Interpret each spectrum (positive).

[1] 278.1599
83.0499:230[C5H7O+ (C7H17NO5 lost)] 84.0451:220[C4H6NO+ (C8H18O5 lost)] 88.0763:222[C4H10NO+ (C8H14O5 lost)] 98.0607:174[C5H8NO+ (C7H16O5 lost)] 102.0919:875[C5H12NO+ (C7H12O5 lost)] 110.0604:242[C6H8NO+ (C6H16O5 lost)] 111.0445:276[C6H7O2+ (C6H17NO4 lost)] 126.0553:375[C6H8NO2+ (C6H16O4 lost)] 128.0709:464[C6H10NO2+ (C6H14O4 lost)] 139.0392:189[C7H7O3+ (C5H17NO3 lost)] 142.0863:193[C7H12NO2+ (C5H12O4 lost)] 156.1021:208[C8H14NO2+ (C4H10O4 lost)] 158.0815:885[C7H12NO3+ (C5H12O3 lost)] 169.0496:181 182.0813:185[C9H12NO3+ (C3H12O3 lost)] 196.0971:999[C10H14NO3+ (C2H10O3 lost)] 204.0869:174[C8H14NO5+ (C4H10O lost)] 210.1123:180[C11H16NO3+ (CH8O3 lost)] 214.1069:303 228.1227:499 246.1338:808[C11H20NO5+ (CH4O lost)] 260.1273:257
Call: Likely formula C12H23NO6 ([M+H]+, ion C12H24NO6+). Eluted at 2.5 min.

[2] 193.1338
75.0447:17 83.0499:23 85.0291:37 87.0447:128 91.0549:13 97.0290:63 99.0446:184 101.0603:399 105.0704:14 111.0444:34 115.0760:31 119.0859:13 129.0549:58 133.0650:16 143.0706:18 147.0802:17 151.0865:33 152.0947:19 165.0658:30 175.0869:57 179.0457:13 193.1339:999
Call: Best ion formula, uncertain: C11H17N2O+. Eluted at 2.6 min.

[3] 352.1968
84.0450:235[C4H6NO+] 85.0290:254[C4H5O2+] 87.0448:220[C4H7O2+] 88.0764:354[C4H10NO+] 98.0606:271[C5H8NO+] 110.0607:248[C6H8NO+] 111.0445:267[C6H7O2+] 121.0289:286[C7H5O2+] 124.0759:224[C7H10NO+] 130.0864:375[C6H12NO2+] 144.1019:683[C7H14NO2+] 160.0972:373[C7H14NO3+ (C8H16O5 lost)] 181.0497:264[C9H9O4+ (C6H21NO4 lost)] 306.1366:221 316.1218:224 317.1129:328 320.1295:304 320.1703:882[C14H26NO7+ (CH4O lost)] 334.0933:245 334.1334:840 335.1234:999 335.1599:220
Call: Likely formula C15H29NO8 ([M+H]+, ion C15H30NO8+). Likely class: Organooxygen compounds. Eluted at 2.6 min.

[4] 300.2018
89.0604:999[C4H9O2+] 133.0862:675[C6H13O3+ (C6H17NO4 lost)] 148.0750:99 177.1124:157 180.1017:114 194.0807:82 208.0969:127 219.1021:102 222.0755:131 222.1118:144 226.1435:121 236.0907:96 240.1232:101 254.1010:84 264.0872:87 265.1062:192 268.1197:103 282.0979:205 282.1344:149 282.1717:92 283.1200:253 283.1757:477[C12H27O7+ (NH3 lost)]
Call: [M+NH4]+ of C12H26O7; best candidate, uncertain: Hexaethylene glycol, OCCOCCOCCOCCOCCOCCO. Eluted at 2.9 min.
Structure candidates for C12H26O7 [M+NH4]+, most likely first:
0.56 Hexaethylene glycol, OCCOCCOCCOCCOCCOCCO
0.44 something else

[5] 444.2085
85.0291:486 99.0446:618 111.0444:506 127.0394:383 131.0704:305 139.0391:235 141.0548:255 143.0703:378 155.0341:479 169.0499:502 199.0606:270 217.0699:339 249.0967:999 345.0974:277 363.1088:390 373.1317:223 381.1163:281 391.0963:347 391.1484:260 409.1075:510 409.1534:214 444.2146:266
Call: By mass alone: 143.0703 C7H11O3+, 141.0548 C7H9O3+, 139.0391 C7H7O3+, 131.0704 C6H11O3+, 127.0394 C6H7O3+, 111.0444 C6H7O2+, 99.0446 C5H7O2+, 85.0291 C4H5O2+. Eluted at 3.0 min.

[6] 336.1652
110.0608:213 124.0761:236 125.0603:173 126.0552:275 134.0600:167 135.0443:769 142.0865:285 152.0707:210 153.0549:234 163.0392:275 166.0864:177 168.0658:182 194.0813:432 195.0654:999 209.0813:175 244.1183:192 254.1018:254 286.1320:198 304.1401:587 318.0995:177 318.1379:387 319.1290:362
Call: Reads as calcium adduct ion (CaC9H29N4O5Na+). Eluted at 3.2 min.

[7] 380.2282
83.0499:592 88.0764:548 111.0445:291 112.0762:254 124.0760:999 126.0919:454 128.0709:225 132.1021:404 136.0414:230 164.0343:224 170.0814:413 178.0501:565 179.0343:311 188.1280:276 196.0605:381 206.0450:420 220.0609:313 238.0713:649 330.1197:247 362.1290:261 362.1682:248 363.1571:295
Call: By mass alone: 132.1021 C6H14NO2+, 128.0709 C6H10NO2+, 126.0919 C7H12NO+, 124.0760 C7H10NO+, 112.0762 C6H10NO+, 111.0445 C6H7O2+, 88.0764 C4H10NO+, 83.0499 C5H7O+. Eluted at 3.3 min.

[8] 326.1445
75.0448:687[C3H7O2+] 97.0289:214[C5H5O2+] 111.0445:301[C6H7O2+] 115.0395:219[C5H7O3+] 127.0392:495[C6H7O3+ (C6H17NO6 lost)] 139.0392:585[C7H7O3+ (C5H17NO6 lost)] 155.0341:790[C7H7O4+ (C5H17NO5 lost)] 167.0341:640[C8H7O4+ (C4H17NO5 lost)] 169.0497:351[C8H9O4+ (C4H15NO5 lost)] 171.0655:332[C8H11O4+ (C4H13NO5 lost)] 185.0447:533 195.0291:965[C9H7O5+ (C3H17NO4 lost)] 199.0603:566[C9H11O5+ (C3H13NO4 lost)] 227.0551:647[C10H11O6+ (C2H13NO3 lost)] 245.0654:973 259.0814:968[C11H15O7+ (CH9NO2 lost)] 291.0977:999 294.0940:237 308.1142:469 308.1510:267 309.1069:403 309.1436:748
Call: Composition C12H24NO9+; not identified further. Eluted at 3.3 min.

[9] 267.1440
89.0604:181[C4H9O2+ (C7H14O5 lost)] 117.0550:999[C5H9O3+ (C6H14O4 lost)] 124.0762:48 133.0862:122[C6H13O3+ (C5H10O4 lost)] 139.0393:55[C7H7O3+ (C4H16O4 lost)] 140.0426:106 161.0964:48 179.1181:35 190.0858:40 200.0638:62 204.1026:36 207.1141:71 208.0966:35 217.0985:35 221.1323:39 222.1125:86 231.1498:103 235.0743:40 235.1076:168 249.1262:157 249.1604:119 250.1077:114
Call: Likely formula C11H22O7 ([M+H]+, ion C11H23O7+). Likely class: Carboxylic acids and derivatives. A better scan would help confirm this. Eluted at 3.4 min.

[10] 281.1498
107.0861:39[C8H11+ (C6H10N2O4 lost)] 124.0761:55[C7H10NO+ (C7H11NO3 lost)] 147.0920:65[C9H11N2+ (C5H10O4 lost)] 165.1027:51[C9H13N2O+ (C5H8O3 lost)] 176.0706:43[C10H10NO2+ (C4H11NO2 lost)] 177.1032:34[C10H13N2O+ (C4H8O3 lost)] 203.1211:34 204.1022:40[C12H14NO2+ (C2H7NO2 lost)] 221.0931:50[C11H13N2O3+ (C3H8O lost)] 221.1301:69[C12H17N2O2+ (C2H4O2 lost)] 231.1137:42[C13H15N2O2+ (CH6O2 lost)] 235.1450:42[C13H19N2O2+ (CH2O2 lost)] 236.1277:64 246.1129:34[C14H16NO3+ (H2O + NH3 lost)] 249.0883:143 249.1241:227[C13H17N2O3+ (CH4O lost)] 263.1031:57 263.1401:165[C14H19N2O3+ (H2O lost)] 264.0881:33 264.1240:106[C14H18NO4+ (NH3 lost)] 267.0979:66 281.1506:999[precursor]
Call: Best ion formula, uncertain: C14H21N2O4+. Eluted at 3.4 min.

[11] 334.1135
88.0763:170[C4H10NO+] 95.0133:181[C5H3O2+] 99.0081:153[C4H3O3+] 116.0710:753[C5H10NO2+] 126.0553:272[C6H8NO2+] 150.0551:257[C8H8NO2+ (C5H12O7 lost)] 158.0812:209[C7H12NO3+ (C6H8O6 lost)] 168.0656:520[C8H10NO3+ (C5H10O6 lost)] 178.0499:298[C9H8NO3+ (C4H12O6 lost)] 186.0763:999[C8H12NO4+ (C5H8O5 lost)] 196.0606:223[C9H10NO4+ (C4H10O5 lost)] 206.0449:160[C10H8NO4+ (C3H12O5 lost)] 210.0763:374[C10H12NO4+ (C3H8O5 lost)] 228.0865:593[C10H14NO5+ (C3H6O4 lost)] 238.0712:187[C11H12NO5+ (C2H8O4 lost)] 253.1076:138 256.0804:219 266.0660:439[C12H12NO6+ (CH8O3 lost)] 284.0762:179 299.1120:193 316.0966:135 316.1888:120
Call: Likely formula C13H19NO9 ([M+H]+, ion C13H20NO9+). Eluted at 3.6 min.

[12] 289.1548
130.0653:30 131.0690:38 176.0922:28 214.1103:35 229.1336:127[C14H17N2O+ (C2H4O2 lost)] 229.1535:46 230.1372:73 242.1050:39 244.0972:24 257.1287:999[C15H17N2O2+ (CH4O lost)] 271.1078:51 271.1433:22 272.0916:39 272.1584:55 289.1550:438[precursor]
Call: [M+H]+ of C16H20N2O3; best candidate, uncertain: COC(=O)c1ccc(C)cc1C1=NC(C)(C(C)C)C(=O)N1. Eluted at 3.7 min.
Structure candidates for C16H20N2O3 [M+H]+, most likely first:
0.60 COC(=O)c1ccc(C)cc1C1=NC(C)(C(C)C)C(=O)N1
0.16 Imazamethabenz methyl (meta), COC(=O)c1cc(C)ccc1C1=NC(C)(C(C)C)C(=O)N1
0.06 Rollipyrrole, C=CC1=C(C)C(=O)NC1(C=C1NC(=O)C(CC)=C1C)OC
0.04 CCC1=C(C)C(=O)NC1=Cc1[nH]c(C)c(C(=O)OC)c1C
0.14 something else

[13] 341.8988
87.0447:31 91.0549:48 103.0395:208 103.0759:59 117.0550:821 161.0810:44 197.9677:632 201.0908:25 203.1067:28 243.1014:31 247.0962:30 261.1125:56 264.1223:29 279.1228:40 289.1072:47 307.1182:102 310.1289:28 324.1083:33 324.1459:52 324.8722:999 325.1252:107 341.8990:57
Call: Neutral losses: NH3 to 324.8722. By mass alone: 117.0550 C5H9O3+, 103.0759 C5H11O2+, 103.0395 C4H7O3+. Eluted at 3.9 min.

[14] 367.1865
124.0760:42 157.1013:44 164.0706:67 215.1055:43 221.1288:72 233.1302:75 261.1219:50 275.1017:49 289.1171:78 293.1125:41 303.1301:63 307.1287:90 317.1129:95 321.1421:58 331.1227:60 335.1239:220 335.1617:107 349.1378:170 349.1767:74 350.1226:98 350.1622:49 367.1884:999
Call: Best ion formula, uncertain: C18H27N2O6+. Eluted at 3.9 min.

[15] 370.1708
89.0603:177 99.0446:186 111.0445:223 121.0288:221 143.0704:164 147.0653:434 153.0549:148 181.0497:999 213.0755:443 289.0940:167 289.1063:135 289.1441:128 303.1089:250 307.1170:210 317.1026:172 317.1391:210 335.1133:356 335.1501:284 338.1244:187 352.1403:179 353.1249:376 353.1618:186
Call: Likely formula C14H24O10 ([M+NH4]+, ion C14H28NO10+). Eluted at 4.1 min.

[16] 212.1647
93.0707:26[C7H9+ (C5H13NO2 lost)] 94.0657:125[C6H8N+ (C6H14O2 lost)] 107.0861:57[C8H11+ (C4H11NO2 lost)] 109.1017:106[C8H13+ (C4H9NO2 lost)] 110.0604:30[C6H8NO+ (C6H14O lost)] 119.0608:180 123.1172:41[C9H15+ (C3H7NO2 lost)] 124.0762:62[C7H10NO+ (C5H12O lost)] 133.1014:263[C10H13+ (C2H9NO2 lost)] 138.0914:46[C8H12NO+ (C4H10O lost)] 138.1280:58[C9H16N+ (C3H6O2 lost)] 139.0756:26[C8H11O2+ (C4H11N lost)] 151.1120:314[C10H15O+ (C2H7NO lost)] 152.0706:340 152.1065:36[C9H14NO+ (C3H8O lost)] 166.1232:29[C10H16NO+ (C2H6O lost)] 180.0654:77 180.1015:36 183.1383:239[C11H19O2+ (CH3N lost)] 194.1182:57 195.0916:47 212.1648:999[precursor]
Call: Best ion formula, uncertain: C12H22NO2+. Eluted at 4.1 min.

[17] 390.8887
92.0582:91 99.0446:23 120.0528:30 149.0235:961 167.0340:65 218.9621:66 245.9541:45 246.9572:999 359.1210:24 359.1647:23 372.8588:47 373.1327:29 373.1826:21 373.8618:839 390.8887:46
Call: Candidate ion formulas, none certain: C12H6BrCl2N2O4+ (score 0.11, explains 54%). Eluted at 4.2 min.

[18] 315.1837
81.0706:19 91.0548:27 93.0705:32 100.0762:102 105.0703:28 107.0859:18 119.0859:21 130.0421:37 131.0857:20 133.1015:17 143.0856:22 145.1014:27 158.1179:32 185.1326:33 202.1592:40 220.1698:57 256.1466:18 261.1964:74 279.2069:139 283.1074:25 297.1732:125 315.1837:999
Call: Candidate ion formulas, none certain: C16H28ClN2O2+ (score 0.18, explains 96%). Neutral losses: H2O to 297.1732, HCl to 279.2069. By mass alone: 158.1179 C8H16NO2+, 145.1014 C11H13+, 143.0856 C11H11+, 133.1015 C10H13+, 131.0857 C10H11+, 119.0859 C9H11+, 107.0859 C8H11+, 105.0703 C8H9+, 100.0762 C5H10NO+, 93.0705 C7H9+, 91.0548 C7H7+, 81.0706 C6H9+. Eluted at 4.3 min.

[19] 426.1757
201.0915:198[C13H13O2+] 243.1013:222 257.1184:210[C16H17O3+ (C4H11NO6 lost)] 285.1126:259[C17H17O4+ (C3H11NO5 lost)] 299.1284:299[C18H19O4+ (C2H9NO5 lost)] 303.1237:196[C17H19O5+ (C3H9NO4 lost)] 313.1069:285 317.1392:200[C18H21O5+ (C2H7NO4 lost)] 327.1227:327[C19H19O5+ (CH9NO4 lost)] 331.1189:411[C18H19O6+ (C2H9NO3 lost)] 345.1333:510[C19H21O6+ (CH7NO3 lost)] 349.1301:229[C18H21O7+ (C2H7NO2 lost)] 359.1138:267[C19H19O7+ (CH9NO2 lost)] 363.1445:499[C19H23O7+ (CH5NO2 lost)] 373.1283:539[C20H21O7+ (2 H2O + NH3 lost)] 373.1663:257 377.1267:360 391.1385:999 394.1517:277[C19H24NO8+ (CH4O lost)] 408.1676:224[C20H26NO8+ (H2O lost)] 409.1511:799[C20H25O9+ (NH3 lost)] 426.1774:246[precursor]
Call: Composition C20H28NO9+; not identified further. Eluted at 4.5 min.

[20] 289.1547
83.0498:35 93.0704:41[C7H9+ (C9H12N2O3 lost)] 95.0500:32 101.0601:35 107.0860:39 109.0653:39 137.0601:34 151.0754:38 157.1012:37 165.0917:40 169.0860:37 175.0869:999[C10H11N2O+ (C6H10O2 lost)] 179.0704:55[C10H11O3+ (C6H10N2 lost)] 193.0855:57 211.0969:41 229.1363:40 239.0914:37 257.0948:47 257.1287:338[C15H17N2O2+ (CH4O lost)] 271.1068:62 275.0327:32 289.1544:866[precursor]
Call: Likely formula C16H20N2O3 ([M+H]+, ion C16H21N2O3+). Eluted at 4.6 min.

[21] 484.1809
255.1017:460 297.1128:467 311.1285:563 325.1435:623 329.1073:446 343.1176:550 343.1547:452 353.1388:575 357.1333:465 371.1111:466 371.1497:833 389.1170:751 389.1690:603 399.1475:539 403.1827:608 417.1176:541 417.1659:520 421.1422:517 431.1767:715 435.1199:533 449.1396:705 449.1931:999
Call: Best ion formula, uncertain: C22H30NO11+. Eluted at 5.4 min.

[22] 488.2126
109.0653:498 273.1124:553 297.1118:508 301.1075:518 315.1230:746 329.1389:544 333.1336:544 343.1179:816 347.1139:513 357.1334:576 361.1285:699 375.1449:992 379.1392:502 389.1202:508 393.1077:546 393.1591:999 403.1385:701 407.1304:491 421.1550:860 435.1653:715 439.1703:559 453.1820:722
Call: Best ion formula, uncertain: C22H34NO11+. Eluted at 5.8 min.

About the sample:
Source given for the study: environmental samples
MS platform: Q Exactive
Preparation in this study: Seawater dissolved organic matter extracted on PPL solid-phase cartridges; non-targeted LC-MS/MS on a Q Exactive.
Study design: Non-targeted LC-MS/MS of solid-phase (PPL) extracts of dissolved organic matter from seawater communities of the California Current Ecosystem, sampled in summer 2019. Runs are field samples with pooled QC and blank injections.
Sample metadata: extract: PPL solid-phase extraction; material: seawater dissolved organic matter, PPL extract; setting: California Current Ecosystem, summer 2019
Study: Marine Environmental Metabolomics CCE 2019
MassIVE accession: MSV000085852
